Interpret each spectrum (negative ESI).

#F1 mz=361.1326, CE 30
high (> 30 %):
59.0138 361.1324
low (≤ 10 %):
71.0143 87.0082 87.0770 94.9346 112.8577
Ranked ion formulas (unconfirmed): C16H25O7S- (45% of fragment height). The spectrum may be mixed. tR 2.2 min.

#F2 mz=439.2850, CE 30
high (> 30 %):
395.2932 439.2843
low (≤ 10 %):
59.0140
The ion is C28H39O4-. This scan alone may not settle the call. tR 2.2 min.

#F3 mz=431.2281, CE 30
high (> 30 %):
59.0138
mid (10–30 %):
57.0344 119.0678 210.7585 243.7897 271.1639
Fragment formulas: 59.0138 C2H3O2-, 57.0344 C3H5O-. Ion formula probably C21H35O9-. Estimated probability 0.65. The spectrum may be mixed. tR 2.2 min.

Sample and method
Species: Caenorhabditis elegans
Mass spectrometer: Thermo Orbitrap ID-X Tribrid
Method: negative mode lipidomics, C18
Medium: NGM plates with OP50, 51 mM NaCl
Genotype: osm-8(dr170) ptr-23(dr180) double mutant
Material: whole worms (day 1 adults)
Time: day 1 adult
Sample metadata: sample source: C.Elegans tissue
Dataset: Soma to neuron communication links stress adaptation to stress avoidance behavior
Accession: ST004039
